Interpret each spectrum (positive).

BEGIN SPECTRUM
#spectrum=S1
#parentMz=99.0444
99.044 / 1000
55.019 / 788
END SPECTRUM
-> Tentative composition C5H7O2+. May be an in-source fragment. (p = 0.55). Eluted at 1.4 min. CE 50.
Annotated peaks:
55.019 C3H3O+ (loss of C2H4O)
99.044 precursor

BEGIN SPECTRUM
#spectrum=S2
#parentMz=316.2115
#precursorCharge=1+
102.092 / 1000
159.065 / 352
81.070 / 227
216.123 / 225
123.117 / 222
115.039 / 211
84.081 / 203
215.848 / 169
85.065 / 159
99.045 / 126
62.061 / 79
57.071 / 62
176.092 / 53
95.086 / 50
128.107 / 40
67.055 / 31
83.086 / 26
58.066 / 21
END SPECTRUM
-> [M+H]+ of C16H29NO5; best candidate, uncertain: COC(=O)CCC(=O)OCCN1C(C)(C)CC(O)CC1(C)C. (p = 0.54). Eluted at 1.4 min. CE 50.
Annotated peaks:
57.071 C4H9+
62.061 C2H8NO+
81.070 C6H9+
84.081 C5H10N+
85.065 C5H9O+
95.086 C7H11+
99.045 C5H7O2+
102.092 C5H12NO+
115.039 C5H7O3+
123.117 C9H15+
159.065 C7H11O4+
176.092 C7H14NO4+
216.123 C10H18NO4+
Chance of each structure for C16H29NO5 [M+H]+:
COC(=O)CCC(=O)OCCN1C(C)(C)CC(O)CC1(C)C 0.54
CC1(C)CC(O)CC(C)(C)N1CCOC(=O)CCCC(=O)O (in silico) 0.04
other 0.42

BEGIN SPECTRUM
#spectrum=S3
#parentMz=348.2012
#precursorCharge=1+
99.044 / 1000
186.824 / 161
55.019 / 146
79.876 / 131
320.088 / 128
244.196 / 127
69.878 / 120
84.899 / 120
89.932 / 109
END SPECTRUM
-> Tentative composition C16H30NO7+. (p = 0.50). Eluted at 1.4 min. CE 50.
Annotated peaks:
55.019 C3H3O+
99.044 C5H7O2+

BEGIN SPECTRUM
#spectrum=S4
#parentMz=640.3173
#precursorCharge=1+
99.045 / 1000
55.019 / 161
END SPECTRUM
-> Tentative composition C28H50NO15+. This scan alone may not settle the call. (p = 0.71). Eluted at 1.5 min. CE 50.
Annotated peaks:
55.019 C3H3O+
99.045 C5H7O2+

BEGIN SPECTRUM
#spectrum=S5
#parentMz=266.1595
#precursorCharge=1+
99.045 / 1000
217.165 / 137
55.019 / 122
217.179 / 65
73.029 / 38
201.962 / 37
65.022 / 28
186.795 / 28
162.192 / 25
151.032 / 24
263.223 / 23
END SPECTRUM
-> Tentative composition C11H24NO6+. This scan alone may not settle the call. (p = 0.83). Eluted at 1.5 min. CE 50.
Annotated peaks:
55.019 C3H3O+
99.045 C5H7O2+
Chance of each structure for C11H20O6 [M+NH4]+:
2-[2-[2-(2-hydroxyethoxy)ethoxy]ethoxy]ethyl prop-2-enoate, C=CC(=O)OCCOCCOCCOCCO 0.16
other 0.84

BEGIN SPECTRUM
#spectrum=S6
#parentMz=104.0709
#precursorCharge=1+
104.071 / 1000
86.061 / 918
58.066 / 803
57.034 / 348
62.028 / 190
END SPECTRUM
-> Tentatively 3-aminoisobutanoic acid, CC(CN)C(=O)O or a related isomer (C4H9NO2, [M+H]+). (p = 0.57). Eluted at 1.5 min. CE 50.
Annotated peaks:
57.034 C3H5O+ (loss of CH5NO)
58.066 C3H8N+ (loss of CH2O2)
86.061 C4H8NO+ (loss of H2O)
104.071 precursor
Chance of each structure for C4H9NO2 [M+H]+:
3-aminoisobutanoic acid, CC(CN)C(=O)O 0.34
other 0.66

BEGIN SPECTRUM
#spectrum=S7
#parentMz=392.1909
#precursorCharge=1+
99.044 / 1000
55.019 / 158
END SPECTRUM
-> Likely formula C17H26O9 ([M+NH4]+, ion C17H30NO9+). (p = 0.95). Eluted at 1.6 min. CE 50.
Annotated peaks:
55.019 C3H3O+
99.044 C5H7O2+
Chance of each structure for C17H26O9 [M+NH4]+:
C=CC(=O)OCCOCCOCCOCCOC(=O)CCOC(=O)C=C (in silico) 0.17
other 0.83

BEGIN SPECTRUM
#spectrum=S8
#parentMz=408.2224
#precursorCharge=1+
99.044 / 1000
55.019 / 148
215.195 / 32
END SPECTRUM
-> [M+NH4]+ of C18H30O9; best candidate, uncertain: C=CC(=O)OCCOCCOCCOCCOCCOCCOC(=O)C=C. Class: Carboxylic acids and derivatives. (p = 0.63). Eluted at 1.6 min. CE 50.
Annotated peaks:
55.019 C3H3O+
99.044 C5H7O2+
Chance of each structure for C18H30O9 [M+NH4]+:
C=CC(=O)OCCOCCOCCOCCOCCOCCOC(=O)C=C 0.63
C=CC(=O)OC(C)OCCOCCOCCOCCOC(C)OC(=O)C=C 0.05
other 0.32

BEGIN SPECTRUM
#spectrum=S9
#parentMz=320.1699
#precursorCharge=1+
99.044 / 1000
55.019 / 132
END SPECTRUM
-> [M+NH4]+ of C14H22O7, probably Tetraethylene glycol diacrylate, C=CC(=O)OCCOCCOCCOCCOC(=O)C=C. (p = 0.74). Eluted at 1.6 min. CE 50.
Annotated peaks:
55.019 C3H3O+
99.044 C5H7O2+ (*CCOC(=O)C=C)
Chance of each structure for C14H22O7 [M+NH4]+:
Tetraethylene glycol diacrylate, C=CC(=O)OCCOCCOCCOCCOC(=O)C=C 0.74
other 0.26

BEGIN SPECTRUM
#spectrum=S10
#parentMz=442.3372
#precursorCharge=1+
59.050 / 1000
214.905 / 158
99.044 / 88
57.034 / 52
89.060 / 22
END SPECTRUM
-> [M+NH4]+ of C21H44O8; best candidate, uncertain: PPG (7), CC(O)COC(C)COC(C)COC(C)COC(C)COC(C)COC(C)CO. Class: Organooxygen compounds. (p = 0.61). Eluted at 1.6 min. CE 50.
Annotated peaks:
57.034 C3H5O+
59.050 C3H7O+
99.044 C5H7O2+
Chance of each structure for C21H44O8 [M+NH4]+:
PPG (7), CC(O)COC(C)COC(C)COC(C)COC(C)COC(C)COC(C)CO 0.61
other 0.39

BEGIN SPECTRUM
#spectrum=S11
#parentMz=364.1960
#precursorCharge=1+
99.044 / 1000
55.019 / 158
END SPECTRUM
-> [M+NH4]+ of C16H26O8, probably C=CC(=O)OCCOCCOCCOCCOCCOC(=O)C=C. Class: Carboxylic acids and derivatives. (p = 0.77). Eluted at 1.6 min. CE 50.
Annotated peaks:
55.019 C3H3O+
99.044 C5H7O2+ (*CCOC(=O)C=C)
Chance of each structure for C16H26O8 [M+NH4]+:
C=CC(=O)OCCOCCOCCOCCOCCOC(=O)C=C 0.77
other 0.23

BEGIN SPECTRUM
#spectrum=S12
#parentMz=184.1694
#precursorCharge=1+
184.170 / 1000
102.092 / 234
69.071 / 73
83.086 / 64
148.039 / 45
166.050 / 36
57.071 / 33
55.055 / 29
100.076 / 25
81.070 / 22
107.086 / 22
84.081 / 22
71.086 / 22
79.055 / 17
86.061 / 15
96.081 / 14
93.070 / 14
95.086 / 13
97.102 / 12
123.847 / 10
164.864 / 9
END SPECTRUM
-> Tentative composition C11H22NO+. (p = 0.71). Eluted at 1.7 min. CE 50.
Annotated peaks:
55.055 C4H7+
57.071 C4H9+
69.071 C5H9+
71.086 C5H11+
79.055 C6H7+
81.070 C6H9+
83.086 C6H11+
84.081 C5H10N+
86.061 C4H8NO+ (loss of C7H14)
93.070 C7H9+ (loss of C4H13NO)
95.086 C7H11+ (loss of C4H11NO)
96.081 C6H10N+ (loss of C5H12O)
97.102 C7H13+ (loss of C4H9NO)
100.076 C5H10NO+ (loss of C6H12)
102.092 C5H12NO+ (loss of C6H10)
107.086 C8H11+ (loss of C3H11NO)
184.170 precursor

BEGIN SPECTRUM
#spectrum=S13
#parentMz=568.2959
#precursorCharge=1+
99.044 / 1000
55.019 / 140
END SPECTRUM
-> Likely formula C25H42O13 ([M+NH4]+, ion C25H46NO13+). (p = 0.86). Eluted at 1.8 min. CE 50.
Annotated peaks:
55.019 C3H3O+
99.044 C5H7O2+

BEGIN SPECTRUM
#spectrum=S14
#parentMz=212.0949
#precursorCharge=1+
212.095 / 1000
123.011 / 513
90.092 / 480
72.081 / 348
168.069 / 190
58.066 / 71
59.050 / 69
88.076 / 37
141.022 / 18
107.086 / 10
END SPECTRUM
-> The ion is C7H18NO4S+. Class: Organic sulfonic acids and derivatives. (p = 1.00). Eluted at 1.8 min. CE 50.
Annotated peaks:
58.066 C3H8N+
59.050 C3H7O+
72.081 C4H10N+
88.076 C4H10NO+
90.092 C4H12NO+
123.011 C3H7O3S+ (loss of C4H11NO)
168.069 C5H14NO3S+ (loss of C2H4O)
212.095 precursor
Chance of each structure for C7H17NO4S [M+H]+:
C[N+](C)(CCO)CCCS(=O)(=O)[O-] 0.30
other 0.70

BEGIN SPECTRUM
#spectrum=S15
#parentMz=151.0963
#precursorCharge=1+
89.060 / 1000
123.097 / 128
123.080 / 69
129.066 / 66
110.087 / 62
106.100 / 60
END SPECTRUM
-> Likely formula C6H14O4 ([M+H]+, ion C6H15O4+). (p = 0.70). Eluted at 2.2 min. CE 50.
Annotated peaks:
89.060 C4H9O2+ (loss of C2H6O2)
Chance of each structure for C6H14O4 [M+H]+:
Triethylene glycol, OCCOCCOCCO 0.41
other 0.59

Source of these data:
Acquired on: Q Exactive
This injection: method: HILIC positive mode; run type: pooled QC; chromatography: HILIC; SeQuant ZIC- pHILIC (150 x 2.1mm,5um); material: Bacterial cells
Study: Homarine catabolism: Ruegeria pomeroyi DSS-3 comparative metabolomics under homarine and glucose supported growth
